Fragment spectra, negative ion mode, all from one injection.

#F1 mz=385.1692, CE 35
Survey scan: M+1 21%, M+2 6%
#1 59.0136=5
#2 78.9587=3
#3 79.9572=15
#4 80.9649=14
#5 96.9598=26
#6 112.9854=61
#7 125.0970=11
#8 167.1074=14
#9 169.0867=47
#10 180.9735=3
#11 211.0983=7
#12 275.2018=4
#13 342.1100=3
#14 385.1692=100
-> Tentative composition C19H29O6S-. This ion alone may not settle the call. Eluted at 9.1 min.
Annotated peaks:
- m/z 59.0136 C2H3O2-
- m/z 80.9649 HO3S-
- m/z 96.9598 HO4S-
- m/z 125.0970 C8H13O-
- m/z 167.1074 C10H15O2-
- m/z 169.0867 C9H13O3-
- m/z 211.0983 C11H15O4-
- m/z 275.2018 C18H27O2-
- m/z 385.1692 C19H29O6S- precursor

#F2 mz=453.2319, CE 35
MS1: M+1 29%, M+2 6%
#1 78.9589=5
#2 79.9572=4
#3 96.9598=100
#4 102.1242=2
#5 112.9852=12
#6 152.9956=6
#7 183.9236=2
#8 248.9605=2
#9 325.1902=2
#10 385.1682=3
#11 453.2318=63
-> Likely formula C24H40O7S ([M-H-H2O]-, ion C24H37O6S-). Class: Steroids and steroid derivatives. This ion alone may not settle the call. Eluted at 9.3 min.
Annotated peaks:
- m/z 96.9598 HO4S-
- m/z 453.2318 C24H37O6S- precursor

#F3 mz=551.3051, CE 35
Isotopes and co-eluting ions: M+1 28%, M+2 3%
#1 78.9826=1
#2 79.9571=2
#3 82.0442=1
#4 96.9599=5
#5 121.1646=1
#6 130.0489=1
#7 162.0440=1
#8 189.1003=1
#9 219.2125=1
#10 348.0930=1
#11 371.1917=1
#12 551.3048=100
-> Formula candidates: C24H48N4O6PS- 0.23. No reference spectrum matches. Eluted at 9.3 min.

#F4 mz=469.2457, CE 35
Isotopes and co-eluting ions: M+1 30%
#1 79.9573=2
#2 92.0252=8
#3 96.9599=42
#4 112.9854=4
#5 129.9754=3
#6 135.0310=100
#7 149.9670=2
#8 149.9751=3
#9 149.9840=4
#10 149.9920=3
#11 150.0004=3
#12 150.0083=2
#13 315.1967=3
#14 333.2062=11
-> Formula: undetermined. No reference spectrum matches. Eluted at 9.0 min.

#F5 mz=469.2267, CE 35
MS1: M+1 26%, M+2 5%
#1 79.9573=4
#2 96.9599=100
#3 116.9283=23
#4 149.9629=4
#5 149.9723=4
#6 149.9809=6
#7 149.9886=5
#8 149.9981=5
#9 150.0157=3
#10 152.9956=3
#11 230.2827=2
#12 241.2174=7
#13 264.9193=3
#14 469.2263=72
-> Likely formula C24H38O7S ([M-H]-, ion C24H37O7S-). Eluted at 9.3 min.
Annotated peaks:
- m/z 96.9599 HO4S-
- m/z 241.2174 C15H29O2-
- m/z 469.2263 C24H37O7S- precursor

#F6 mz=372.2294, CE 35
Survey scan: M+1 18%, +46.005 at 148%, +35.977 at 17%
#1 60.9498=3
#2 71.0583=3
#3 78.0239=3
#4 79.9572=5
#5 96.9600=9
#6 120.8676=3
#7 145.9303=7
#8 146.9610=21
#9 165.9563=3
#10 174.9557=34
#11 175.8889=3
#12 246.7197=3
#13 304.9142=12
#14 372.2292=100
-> Tentative composition C21H30N3O3-. This ion alone may not settle the call. Eluted at 9.1 min.

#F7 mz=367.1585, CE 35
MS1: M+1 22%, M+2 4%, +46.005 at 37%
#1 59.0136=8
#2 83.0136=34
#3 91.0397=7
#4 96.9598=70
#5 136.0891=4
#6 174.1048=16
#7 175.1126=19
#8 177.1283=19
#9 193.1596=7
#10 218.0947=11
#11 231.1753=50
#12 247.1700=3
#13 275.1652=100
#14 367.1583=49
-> Tentatively dehydroepiandrosterone sulfate, CC12CCC3C(CC=C4CC(OS(=O)(=O)O)CCC43C)C1CCC2=O (C19H28O5S, [M-H]-). Class: Steroids and steroid derivatives. Eluted at 9.4 min.
Annotated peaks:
- m/z 59.0136 C2H3O2-
- m/z 83.0136 C4H3O2-
- m/z 91.0397 C3H7O3-
- m/z 96.9598 HO4S-
- m/z 174.1048 C12H14O-•
- m/z 175.1126 C12H15O-
- m/z 177.1283 C12H17O-
- m/z 193.1596 C13H21O-
- m/z 218.0947 C13H14O3-•
- m/z 231.1753 C16H23O-
- m/z 275.1652 C17H23O3- loss of C2H4O2S
- m/z 367.1583 C19H27O5S- precursor
Chance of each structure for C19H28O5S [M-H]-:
- dehydroepiandrosterone sulfate, CC12CCC3C(CC=C4CC(OS(=O)(=O)O)CCC43C)C1CCC2=O 0.58
- CC1CC2C(CC=C3CC(OS(=O)(=O)O)CCC32C)C2CCC(=O)C12 0.08
- other 0.34

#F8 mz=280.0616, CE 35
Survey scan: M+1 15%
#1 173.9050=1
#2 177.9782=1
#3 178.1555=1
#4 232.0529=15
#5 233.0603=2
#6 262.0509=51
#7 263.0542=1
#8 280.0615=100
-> Tentative composition C16H10NO4-. A better scan would help confirm this. Eluted at 9.5 min.

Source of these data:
Sample origin: Homo sapiens
Mass spectrometer: Thermo Fusion Tribrid Orbitrap
Sample: material: colon biopsy; treatment: before FMT-AID; clinical group: ulcerative colitis; factor: Pre-FMT; chromatography: Reversed phase; ACQUITY UPLC CSH C18 (100 x 1 mm, 1.7 um); sample source: Biopsy
Dataset: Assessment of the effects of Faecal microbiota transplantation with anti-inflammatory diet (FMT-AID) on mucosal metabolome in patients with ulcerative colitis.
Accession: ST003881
